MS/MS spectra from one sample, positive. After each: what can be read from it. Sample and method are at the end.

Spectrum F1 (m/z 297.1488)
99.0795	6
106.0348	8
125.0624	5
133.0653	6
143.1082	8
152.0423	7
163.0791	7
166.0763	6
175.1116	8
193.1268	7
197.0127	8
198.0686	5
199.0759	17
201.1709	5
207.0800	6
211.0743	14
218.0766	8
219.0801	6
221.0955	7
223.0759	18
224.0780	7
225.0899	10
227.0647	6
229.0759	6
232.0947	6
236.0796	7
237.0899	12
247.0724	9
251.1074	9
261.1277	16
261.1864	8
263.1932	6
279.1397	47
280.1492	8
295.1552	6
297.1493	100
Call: Ion formula probably C19H21O3+. tR 3.2 min.

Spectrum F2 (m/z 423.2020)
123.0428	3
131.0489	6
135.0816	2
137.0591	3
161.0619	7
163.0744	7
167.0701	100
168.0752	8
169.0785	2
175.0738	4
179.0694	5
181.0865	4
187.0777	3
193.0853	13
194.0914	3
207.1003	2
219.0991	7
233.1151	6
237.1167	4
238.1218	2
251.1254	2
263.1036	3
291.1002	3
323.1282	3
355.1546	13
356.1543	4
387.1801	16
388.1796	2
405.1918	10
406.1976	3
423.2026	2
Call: Tentatively 5,5'-Dimethoxysecoisolariciresinol, COc1cc(CC(CO)C(CO)Cc2cc(OC)c(O)c(OC)c2)cc(OC)c1O (C22H30O8, [M+H]+). Likely class: Dibenzylbutane lignans. Confidence 0.57. tR 2.9 min.
Assigned peaks: m/z 131.0489 C9H7O+; m/z 163.0744 C10H11O2+; m/z 167.0701 C9H11O3+; m/z 179.0694 C10H11O3+; m/z 181.0865 C10H13O3+; m/z 193.0853 C11H13O3+; m/z 355.1546 C21H23O5+ loss of CH8O3; m/z 387.1801 C22H27O6+ loss of 2 H2O; m/z 405.1918 C22H29O7+ loss of H2O; m/z 423.2026 C22H31O8+ precursor
Chance of each structure for C22H30O8 [M+H]+: 5,5'-Dimethoxysecoisolariciresinol, COc1cc(CC(CO)C(CO)Cc2cc(OC)c(O)c(OC)c2)cc(OC)c1O (0.57); other (0.43)

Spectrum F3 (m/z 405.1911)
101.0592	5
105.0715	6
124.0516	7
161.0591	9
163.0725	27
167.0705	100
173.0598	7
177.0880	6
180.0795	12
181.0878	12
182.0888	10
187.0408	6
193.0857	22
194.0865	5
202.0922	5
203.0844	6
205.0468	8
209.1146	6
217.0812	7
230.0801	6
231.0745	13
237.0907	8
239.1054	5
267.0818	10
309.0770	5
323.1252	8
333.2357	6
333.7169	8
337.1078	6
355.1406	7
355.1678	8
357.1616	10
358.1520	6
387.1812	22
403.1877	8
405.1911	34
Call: Ion C22H29O7+, likely [M+H]+ of C22H28O7; structure open. Confidence 0.77. tR 2.9 min.
Assigned peaks: m/z 101.0592 C5H9O2+; m/z 161.0591 C10H9O2+; m/z 167.0705 C9H11O3+; m/z 173.0598 C11H9O2+; m/z 193.0857 C11H13O3+; m/z 203.0844 C16H11+; m/z 239.1054 C16H15O2+ loss of C6H14O5; m/z 387.1812 C22H27O6+ loss of H2O
Chance of each structure: COc1cc(CC(=O)Cc2c(O)cc(O)c(CCC(C)C)c2O)cc(OC)c1O as [M+H]+ (0.04); 5,5'-Dimethoxysecoisolariciresinol, COc1cc(CC(CO)C(CO)Cc2cc(OC)c(O)c(OC)c2)cc(OC)c1O as [M+H-H2O]+ (0.03); COc1cc(CCC(=O)c2c(O)cc(O)c(CCC(C)C)c2O)cc(OC)c1O as [M+H]+ (0.03); other (0.90)

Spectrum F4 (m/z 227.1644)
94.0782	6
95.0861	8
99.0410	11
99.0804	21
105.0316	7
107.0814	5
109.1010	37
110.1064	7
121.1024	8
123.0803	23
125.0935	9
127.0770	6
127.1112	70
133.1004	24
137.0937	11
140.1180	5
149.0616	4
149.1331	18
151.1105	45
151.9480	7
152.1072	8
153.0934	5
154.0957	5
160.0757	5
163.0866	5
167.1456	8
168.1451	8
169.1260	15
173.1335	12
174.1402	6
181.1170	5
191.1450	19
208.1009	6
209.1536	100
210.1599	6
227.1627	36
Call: Ion C13H23O3+, likely [M+H]+ of C13H22O3; structure open. Confidence 0.87. tR 2.8 min.
Assigned peaks: m/z 95.0861 C7H11+ loss of C6H12O3; m/z 99.0804 C6H11O+ loss of C7H12O2; m/z 109.1010 C8H13+ loss of C5H10O3; m/z 123.0803 C8H11O+ loss of C5H12O2; m/z 127.1112 C8H15O+ loss of C5H8O2; m/z 133.1004 C10H13+ loss of C3H10O3; m/z 149.1331 C11H17+ loss of C2H6O3; m/z 209.1536 C13H21O2+ loss of H2O; m/z 227.1627 C13H23O3+ precursor
Chance of each structure for C13H22O3 [M+H]+: 6,6-dimethyl-2,5,10-undecanetrione, CC(=O)CCCC(C)(C)C(=O)CCC(C)=O (0.19); other (0.81)

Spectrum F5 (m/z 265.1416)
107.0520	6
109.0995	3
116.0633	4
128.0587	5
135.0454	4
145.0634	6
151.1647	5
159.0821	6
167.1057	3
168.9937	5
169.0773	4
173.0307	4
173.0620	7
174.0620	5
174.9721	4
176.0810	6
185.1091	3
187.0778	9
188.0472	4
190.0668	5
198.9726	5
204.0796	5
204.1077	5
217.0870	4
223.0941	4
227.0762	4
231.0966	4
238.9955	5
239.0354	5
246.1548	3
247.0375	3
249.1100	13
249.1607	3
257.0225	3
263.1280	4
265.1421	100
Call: Ion formula probably C13H22NaO4+. A better scan would help confirm this. tR 3.0 min.

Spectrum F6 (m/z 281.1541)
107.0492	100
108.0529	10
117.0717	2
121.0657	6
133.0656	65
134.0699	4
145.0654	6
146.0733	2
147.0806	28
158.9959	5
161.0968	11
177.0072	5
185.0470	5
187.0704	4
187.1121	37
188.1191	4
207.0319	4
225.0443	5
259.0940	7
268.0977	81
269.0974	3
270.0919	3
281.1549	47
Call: Ion formula probably C19H21O2+. Confidence 0.70. tR 3.0 min.
Assigned peaks: m/z 107.0492 C7H7O+ loss of C12H14O; m/z 133.0656 C9H9O+ loss of C10H12O; m/z 145.0654 C10H9O+ loss of C9H12O; m/z 147.0806 C10H11O+ loss of C9H10O; m/z 161.0968 C11H13O+ loss of C8H8O; m/z 187.1121 C13H15O+ loss of C6H6O; m/z 281.1549 C19H21O2+ precursor
Chance of each structure: 4-[7-(4-hydroxyphenyl)hepta-1,6-dienyl]phenol, Oc1ccc(C=CCCCC=Cc2ccc(O)cc2)cc1 as [M+H]+ (0.19); 1,7-bis(4-hydroxyphenyl)-(6E)-6-hepten-3-ol, Oc1ccc(C=CCCC(O)CCc2ccc(O)cc2)cc1 as [M+H-H2O]+ (0.11); other (0.70)

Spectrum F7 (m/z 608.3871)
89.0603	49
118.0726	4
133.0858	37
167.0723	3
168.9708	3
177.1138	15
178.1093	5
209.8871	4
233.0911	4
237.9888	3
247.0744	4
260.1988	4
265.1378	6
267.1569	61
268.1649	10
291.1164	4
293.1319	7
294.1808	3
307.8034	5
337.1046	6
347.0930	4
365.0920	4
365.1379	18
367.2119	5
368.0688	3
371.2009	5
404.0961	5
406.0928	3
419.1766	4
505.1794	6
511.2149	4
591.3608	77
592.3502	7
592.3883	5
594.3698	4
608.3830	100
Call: Tentatively HO-PEG13-OH, OCCOCCOCCOCCOCCOCCOCCOCCOCCOCCOCCOCCOCCO (C26H54O14, [M+NH4]+). Confidence 0.67. tR 2.8 min.
Assigned peaks: m/z 89.0603 C4H9O2+; m/z 133.0858 C6H13O3+; m/z 177.1138 C11H15NO+•; m/z 247.0744 C17H11O2+; m/z 591.3608 C26H55O14+ loss of NH3; m/z 592.3502 C25H54NO14+ loss of CH4; m/z 608.3830 C26H58NO14+ precursor
Chance of each structure for C26H54O14 [M+NH4]+: HO-PEG13-OH, OCCOCCOCCOCCOCCOCCOCCOCCOCCOCCOCCOCCOCCO (0.67); other (0.33)

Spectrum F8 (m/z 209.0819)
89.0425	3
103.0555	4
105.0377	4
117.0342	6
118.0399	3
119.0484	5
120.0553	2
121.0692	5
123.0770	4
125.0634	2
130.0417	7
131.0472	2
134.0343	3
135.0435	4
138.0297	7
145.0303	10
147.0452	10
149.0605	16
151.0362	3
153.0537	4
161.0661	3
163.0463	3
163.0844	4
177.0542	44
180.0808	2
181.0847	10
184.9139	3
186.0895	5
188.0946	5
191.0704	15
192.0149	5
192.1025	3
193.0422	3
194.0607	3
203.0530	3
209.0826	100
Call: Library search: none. No confident formula. Neutral losses: H2O to 191.0704, C2H4O2 to 149.0605. tR 2.9 min.

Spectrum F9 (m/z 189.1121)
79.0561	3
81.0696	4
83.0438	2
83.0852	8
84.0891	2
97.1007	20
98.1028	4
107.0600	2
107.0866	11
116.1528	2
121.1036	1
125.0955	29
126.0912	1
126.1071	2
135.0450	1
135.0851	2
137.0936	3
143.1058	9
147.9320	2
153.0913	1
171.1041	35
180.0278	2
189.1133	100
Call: Ion C9H17O4+, likely [M+H]+ of C9H16O4; structure open. Likely class: Fatty Acyls. A better scan would help confirm this. Confidence 0.91. tR 2.9 min.
Assigned peaks: m/z 81.0696 C6H9+ loss of C3H8O4; m/z 83.0852 C6H11+ loss of C3H6O4; m/z 97.1007 C7H13+ loss of C2H4O4; m/z 125.0955 C8H13O+ loss of CH2O2 + H2O; m/z 143.1058 C8H15O2+ loss of CH2O2; m/z 153.0913 C9H13O2+ loss of 2 H2O; m/z 189.1133 C9H17O4+ precursor
Chance of each structure for C9H16O4 [M+H]+: Azelaic acid, O=C(O)CCCCCCCC(=O)O (0.46); 3-ethylheptanedioic acid, CCC(CCCC(=O)O)CC(=O)O (0.03); 3,4-dimethylheptanedioic acid, CC(CCC(=O)O)C(C)CC(=O)O (0.03); other (0.48)

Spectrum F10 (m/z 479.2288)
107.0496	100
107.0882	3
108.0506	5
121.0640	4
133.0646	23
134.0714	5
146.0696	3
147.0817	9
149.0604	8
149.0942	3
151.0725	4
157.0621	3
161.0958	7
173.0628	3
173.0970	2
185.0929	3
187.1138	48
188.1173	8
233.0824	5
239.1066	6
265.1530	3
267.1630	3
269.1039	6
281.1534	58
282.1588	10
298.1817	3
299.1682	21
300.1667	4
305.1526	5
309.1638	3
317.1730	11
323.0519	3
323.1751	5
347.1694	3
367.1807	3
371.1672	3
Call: Tentatively OCC1OC(OC(CCc2ccc(O)cc2)CC(O)CCc2ccc(O)cc2)C(O)C(O)C1O or a related isomer (C25H34O9, [M+H]+). Confidence 0.52. tR 3.0 min.
Assigned peaks: m/z 107.0496 C7H7O+; m/z 133.0646 C9H9O+; m/z 149.0604 C9H9O2+; m/z 161.0958 C11H13O+; m/z 239.1066 C16H15O2+; m/z 281.1534 C19H21O2+ loss of C6H14O7; m/z 299.1682 C12H27O8+ loss of C13H8O; m/z 317.1730 C19H25O4+ loss of C6H10O5
Chance of each structure for C25H34O9 [M+H]+: OCC1OC(OC(CCc2ccc(O)cc2)CC(O)CCc2ccc(O)cc2)C(O)C(O)C1O (0.32); OCC1OC(OC(CCc2ccc(O)cc2)C(O)CCCc2ccc(O)cc2)C(O)C(O)C1O (0.04); other (0.64)

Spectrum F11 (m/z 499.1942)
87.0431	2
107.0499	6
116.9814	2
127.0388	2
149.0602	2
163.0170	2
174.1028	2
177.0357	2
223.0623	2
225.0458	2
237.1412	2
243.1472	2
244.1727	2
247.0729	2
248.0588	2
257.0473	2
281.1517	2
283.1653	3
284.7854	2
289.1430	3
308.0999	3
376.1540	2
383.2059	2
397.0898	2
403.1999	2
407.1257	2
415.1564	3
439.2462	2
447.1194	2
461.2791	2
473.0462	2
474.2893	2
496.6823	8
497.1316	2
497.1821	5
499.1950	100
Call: Ion formula probably C25H32NaO9+. Another ion of the same compound would help confirm this. tR 3.1 min.

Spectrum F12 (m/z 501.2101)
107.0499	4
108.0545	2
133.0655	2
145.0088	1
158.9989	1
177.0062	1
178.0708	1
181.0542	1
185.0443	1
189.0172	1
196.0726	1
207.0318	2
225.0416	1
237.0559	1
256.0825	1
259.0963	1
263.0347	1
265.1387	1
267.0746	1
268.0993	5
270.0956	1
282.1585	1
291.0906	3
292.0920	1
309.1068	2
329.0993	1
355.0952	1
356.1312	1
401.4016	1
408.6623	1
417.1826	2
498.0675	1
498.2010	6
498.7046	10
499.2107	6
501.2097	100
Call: Ion formula probably C25H34NaO9+. A better scan would help confirm this. tR 3.0 min.

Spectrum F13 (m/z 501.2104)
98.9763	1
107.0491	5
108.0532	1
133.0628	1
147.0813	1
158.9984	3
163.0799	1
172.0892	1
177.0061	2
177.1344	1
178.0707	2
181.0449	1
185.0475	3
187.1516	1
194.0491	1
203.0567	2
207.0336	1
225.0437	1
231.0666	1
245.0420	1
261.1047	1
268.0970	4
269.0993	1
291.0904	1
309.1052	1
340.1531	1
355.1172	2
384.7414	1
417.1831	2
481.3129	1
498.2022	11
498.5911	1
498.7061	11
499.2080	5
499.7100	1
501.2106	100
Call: Ion formula probably C25H34NaO9+. A better scan would help confirm this. tR 3.0 min.

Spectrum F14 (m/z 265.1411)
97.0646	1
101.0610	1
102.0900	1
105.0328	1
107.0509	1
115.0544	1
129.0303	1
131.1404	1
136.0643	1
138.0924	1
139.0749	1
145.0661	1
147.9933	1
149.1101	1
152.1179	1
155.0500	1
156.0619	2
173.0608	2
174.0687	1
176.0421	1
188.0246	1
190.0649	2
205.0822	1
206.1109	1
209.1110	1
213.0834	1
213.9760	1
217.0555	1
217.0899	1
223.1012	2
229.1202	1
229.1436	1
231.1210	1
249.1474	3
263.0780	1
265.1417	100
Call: Ion formula probably C13H22NaO4+. A better scan would help confirm this. tR 3.0 min.

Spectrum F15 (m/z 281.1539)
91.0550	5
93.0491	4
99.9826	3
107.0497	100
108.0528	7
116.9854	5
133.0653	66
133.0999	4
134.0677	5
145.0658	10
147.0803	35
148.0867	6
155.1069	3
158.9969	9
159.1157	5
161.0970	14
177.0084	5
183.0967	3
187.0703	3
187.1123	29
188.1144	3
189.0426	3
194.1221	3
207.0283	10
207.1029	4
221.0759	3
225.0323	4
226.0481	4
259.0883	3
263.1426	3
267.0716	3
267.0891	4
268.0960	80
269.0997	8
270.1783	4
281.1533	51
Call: Ion formula probably C19H21O2+. Confidence 0.70. tR 3.0 min.
Assigned peaks: m/z 91.0550 C7H7+ loss of C12H14O2; m/z 107.0497 C7H7O+ loss of C12H14O; m/z 133.0653 C9H9O+ loss of C10H12O; m/z 147.0803 C10H11O+ loss of C9H10O; m/z 159.1157 C12H15+ loss of C7H6O2; m/z 187.1123 C13H15O+ loss of C6H6O; m/z 281.1533 C19H21O2+ precursor
Chance of each structure: 4-[7-(4-hydroxyphenyl)hepta-1,6-dienyl]phenol, Oc1ccc(C=CCCCC=Cc2ccc(O)cc2)cc1 as [M+H]+ (0.19); 1,7-bis(4-hydroxyphenyl)-(6E)-6-hepten-3-ol, Oc1ccc(C=CCCC(O)CCc2ccc(O)cc2)cc1 as [M+H-H2O]+ (0.11); other (0.70)

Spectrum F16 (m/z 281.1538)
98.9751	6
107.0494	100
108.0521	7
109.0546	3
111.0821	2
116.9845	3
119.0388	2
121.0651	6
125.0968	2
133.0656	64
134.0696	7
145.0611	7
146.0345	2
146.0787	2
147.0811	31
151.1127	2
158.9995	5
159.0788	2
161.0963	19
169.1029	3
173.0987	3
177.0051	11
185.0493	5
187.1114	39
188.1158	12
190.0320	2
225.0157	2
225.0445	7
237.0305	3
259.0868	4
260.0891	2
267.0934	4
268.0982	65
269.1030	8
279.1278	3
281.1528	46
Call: Ion formula probably C19H21O2+. Confidence 0.70. tR 3.0 min.
Assigned peaks: m/z 107.0494 C7H7O+ loss of C12H14O; m/z 121.0651 C8H9O+ loss of C11H12O; m/z 133.0656 C9H9O+ loss of C10H12O; m/z 147.0811 C10H11O+ loss of C9H10O; m/z 161.0963 C11H13O+ loss of C8H8O; m/z 187.1114 C13H15O+ loss of C6H6O; m/z 281.1528 C19H21O2+ precursor
Chance of each structure: 4-[7-(4-hydroxyphenyl)hepta-1,6-dienyl]phenol, Oc1ccc(C=CCCCC=Cc2ccc(O)cc2)cc1 as [M+H]+ (0.19); 1,7-bis(4-hydroxyphenyl)-(6E)-6-hepten-3-ol, Oc1ccc(C=CCCC(O)CCc2ccc(O)cc2)cc1 as [M+H-H2O]+ (0.11); other (0.70)

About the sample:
Sample origin: Homo sapiens
Instrument: maXis
Preparation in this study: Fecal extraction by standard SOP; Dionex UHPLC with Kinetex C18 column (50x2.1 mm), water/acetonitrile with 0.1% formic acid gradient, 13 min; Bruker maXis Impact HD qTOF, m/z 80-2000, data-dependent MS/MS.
This injection: material: feces
Data set: Danone fermentation study
Tags: fecal, fermentation, fermented foods
